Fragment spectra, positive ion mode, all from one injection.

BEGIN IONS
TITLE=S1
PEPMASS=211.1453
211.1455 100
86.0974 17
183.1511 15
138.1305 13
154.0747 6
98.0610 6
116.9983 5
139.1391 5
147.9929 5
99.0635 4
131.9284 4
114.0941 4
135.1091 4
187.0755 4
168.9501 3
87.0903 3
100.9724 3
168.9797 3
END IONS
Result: Tentatively Cyclo(proline-leucine), CC(C)CC1NC(=O)C2CCCN2C1=O or a related isomer (C11H18N2O2, [M+H]+). Retention 289 s.

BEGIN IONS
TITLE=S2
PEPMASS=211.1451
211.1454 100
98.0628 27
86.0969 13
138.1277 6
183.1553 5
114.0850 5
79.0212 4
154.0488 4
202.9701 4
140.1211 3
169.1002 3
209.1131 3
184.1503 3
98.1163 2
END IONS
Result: Likely formula C11H18N2O2 ([M+H]+, ion C11H19N2O2+). Retention 293 s.

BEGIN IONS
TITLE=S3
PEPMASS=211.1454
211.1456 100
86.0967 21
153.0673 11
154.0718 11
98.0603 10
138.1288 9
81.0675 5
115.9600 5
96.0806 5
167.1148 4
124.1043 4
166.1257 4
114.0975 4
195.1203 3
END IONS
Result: Tentative composition C11H19N2O2+. Confidence 0.79. Retention 296 s.
Structure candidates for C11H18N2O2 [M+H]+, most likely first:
  Cyclo(proline-leucine), CC(C)CC1NC(=O)C2CCCN2C1=O, p=0.22
  CCCCC1NC(=O)C2CCCN2C1=O, p=0.06
  none of these, p=0.72
Peaks:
  86.0967: C5H12N+
  96.0806: C6H10N+
  98.0603: C5H8NO+
  138.1288: C9H16N+
  211.1456: C11H19N2O2+ precursor

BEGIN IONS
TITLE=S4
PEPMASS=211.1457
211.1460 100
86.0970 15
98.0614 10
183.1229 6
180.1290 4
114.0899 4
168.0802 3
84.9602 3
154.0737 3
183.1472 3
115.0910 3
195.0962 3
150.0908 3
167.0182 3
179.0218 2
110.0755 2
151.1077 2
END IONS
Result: Likely formula C11H18N2O2 ([M+H]+, ion C11H19N2O2+). Likely class: Carboxylic acids and derivatives. Confidence 0.82. Retention 298 s.
Structure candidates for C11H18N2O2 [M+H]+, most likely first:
  Cyclo(proline-leucine), CC(C)CC1NC(=O)C2CCCN2C1=O, p=0.16
  CCCCC1NC(=O)C2CCCN2C1=O, p=0.03
  none of these, p=0.81
Peaks:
  86.0970: C5H12N+
  98.0614: C5H8NO+
  114.0899: C6H12NO+
  150.0908: C9H12NO+
  183.1472: C10H19N2O+
  211.1460: C11H19N2O2+ precursor

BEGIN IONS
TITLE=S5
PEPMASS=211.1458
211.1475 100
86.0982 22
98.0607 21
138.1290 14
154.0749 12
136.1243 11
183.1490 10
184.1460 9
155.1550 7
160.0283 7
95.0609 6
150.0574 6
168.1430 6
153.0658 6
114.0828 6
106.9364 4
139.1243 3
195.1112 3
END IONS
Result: Mass differences fit CO to 183.1490. By mass alone: 155.1550 C9H19N2+, 139.1243 C8H15N2+, 138.1290 C9H16N+, 95.0609 C5H7N2+. Formula: undetermined. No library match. Retention 300 s.

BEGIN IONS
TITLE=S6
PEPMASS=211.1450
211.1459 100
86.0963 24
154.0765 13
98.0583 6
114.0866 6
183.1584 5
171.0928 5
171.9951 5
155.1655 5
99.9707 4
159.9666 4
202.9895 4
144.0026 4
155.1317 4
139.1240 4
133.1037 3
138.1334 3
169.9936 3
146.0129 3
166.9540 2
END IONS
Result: The ion is C11H19N2O2+. This scan alone may not settle the call. Retention 301 s.

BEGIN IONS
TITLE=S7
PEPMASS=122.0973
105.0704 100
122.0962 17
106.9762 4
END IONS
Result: The ion is C8H12N+. This scan alone may not settle the call. Confidence 0.93. Retention 302 s.
Peaks:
  105.0704: C8H9+
  122.0962: C8H12N+ precursor

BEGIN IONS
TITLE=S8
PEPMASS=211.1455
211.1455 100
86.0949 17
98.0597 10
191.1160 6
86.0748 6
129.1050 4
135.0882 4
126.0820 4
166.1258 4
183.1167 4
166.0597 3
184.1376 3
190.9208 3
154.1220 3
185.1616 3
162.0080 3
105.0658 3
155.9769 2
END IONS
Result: The ion is C11H19N2O2+. This scan alone may not settle the call. Retention 304 s.

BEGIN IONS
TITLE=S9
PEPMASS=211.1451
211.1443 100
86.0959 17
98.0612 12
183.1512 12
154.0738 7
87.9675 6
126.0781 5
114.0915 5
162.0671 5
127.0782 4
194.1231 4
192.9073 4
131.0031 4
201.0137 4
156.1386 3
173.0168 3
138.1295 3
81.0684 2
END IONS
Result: Tentatively Cyclo(proline-leucine), CC(C)CC1NC(=O)C2CCCN2C1=O or a related isomer (C11H18N2O2, [M+H]+). Likely class: Carboxylic acids and derivatives. Confidence 0.65. Retention 327 s.
Structure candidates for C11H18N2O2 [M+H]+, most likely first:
  Cyclo(proline-leucine), CC(C)CC1NC(=O)C2CCCN2C1=O, p=0.43
  CCCCC1NC(=O)C2CCCN2C1=O, p=0.05
  none of these, p=0.52
Peaks:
  81.0684: C6H9+
  86.0959: C5H12N+
  98.0612: C5H8NO+
  114.0915: C6H12NO+
  156.1386: C9H18NO+
  211.1443: C11H19N2O2+ precursor

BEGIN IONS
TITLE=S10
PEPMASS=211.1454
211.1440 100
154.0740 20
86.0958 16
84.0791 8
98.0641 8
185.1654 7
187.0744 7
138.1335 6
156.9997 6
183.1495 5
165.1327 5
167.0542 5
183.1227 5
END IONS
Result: Likely formula C11H18N2O2 ([M+H]+, ion C11H19N2O2+). Likely class: Carboxylic acids and derivatives. This scan alone may not settle the call. Confidence 0.74. Retention 360 s.
Structure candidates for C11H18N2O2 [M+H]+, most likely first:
  Cyclo(proline-leucine), CC(C)CC1NC(=O)C2CCCN2C1=O, p=0.20
  CCCCC1NC(=O)C2CCCN2C1=O, p=0.03
  none of these, p=0.77
Peaks:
  84.0791: C5H10N+
  86.0958: C5H12N+
  183.1495: C10H19N2O+
  211.1440: C11H19N2O2+ precursor

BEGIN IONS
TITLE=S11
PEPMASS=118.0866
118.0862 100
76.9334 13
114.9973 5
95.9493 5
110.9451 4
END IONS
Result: Tentative composition C5H12NO2+. Retention 366 s.

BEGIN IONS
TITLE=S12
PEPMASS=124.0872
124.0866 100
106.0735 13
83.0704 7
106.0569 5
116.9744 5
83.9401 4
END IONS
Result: Tentative composition C6H10N3+. Retention 385 s.

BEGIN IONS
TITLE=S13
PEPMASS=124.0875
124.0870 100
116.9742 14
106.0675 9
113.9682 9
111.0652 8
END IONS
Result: The ion is C6H10N3+. This scan alone may not settle the call. Retention 389 s.

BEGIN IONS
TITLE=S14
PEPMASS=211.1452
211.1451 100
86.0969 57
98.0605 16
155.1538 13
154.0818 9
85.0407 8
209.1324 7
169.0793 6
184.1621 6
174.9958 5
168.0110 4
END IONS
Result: Likely formula C11H18N2O2 ([M+H]+, ion C11H19N2O2+). Confidence 0.75. Retention 393 s.
Peaks:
  85.0407: C3H5N2O+
  86.0969: C5H12N+
  98.0605: C5H8NO+
  155.1538: C9H19N2+
  211.1451: C11H19N2O2+ precursor

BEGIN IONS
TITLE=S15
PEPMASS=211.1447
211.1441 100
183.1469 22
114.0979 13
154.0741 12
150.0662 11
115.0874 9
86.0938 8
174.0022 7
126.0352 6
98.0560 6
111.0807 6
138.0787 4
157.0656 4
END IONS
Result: Likely formula C11H18N2O2 ([M+H]+, ion C11H19N2O2+). Likely class: Carboxylic acids and derivatives. Confidence 0.79. Retention 426 s.
Structure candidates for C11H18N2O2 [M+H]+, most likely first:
  Cyclo(proline-leucine), CC(C)CC1NC(=O)C2CCCN2C1=O, p=0.21
  CCCCC1NC(=O)C2CCCN2C1=O, p=0.03
  none of these, p=0.76
Peaks:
  111.0807: C7H11O+
  115.0874: C5H11N2O+
  183.1469: C10H19N2O+
  211.1441: C11H19N2O2+ precursor

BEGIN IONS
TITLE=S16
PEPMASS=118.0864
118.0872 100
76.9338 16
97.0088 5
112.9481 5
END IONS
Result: Tentative composition C5H12NO2+. Retention 432 s.

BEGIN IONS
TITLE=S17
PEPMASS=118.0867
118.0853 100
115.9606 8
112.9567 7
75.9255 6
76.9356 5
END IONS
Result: Tentative composition C5H12NO2+. Retention 434 s.

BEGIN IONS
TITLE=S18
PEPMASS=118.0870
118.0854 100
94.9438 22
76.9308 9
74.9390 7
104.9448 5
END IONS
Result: Tentative composition C5H12NO2+. Retention 438 s.

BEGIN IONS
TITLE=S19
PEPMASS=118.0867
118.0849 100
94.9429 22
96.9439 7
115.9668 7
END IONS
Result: Tentative composition C5H12NO2+. Retention 440 s.

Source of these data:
Organism listed for the study: Escherichia coli
Acquired on: maXis 4G
Medium: tryptic soy broth
Material: culture supernatant
Extract: solid-phase extraction, methanol eluate
Study: AMG Bloom Attack
Keywords: bacteria, cultures, bloom
MassIVE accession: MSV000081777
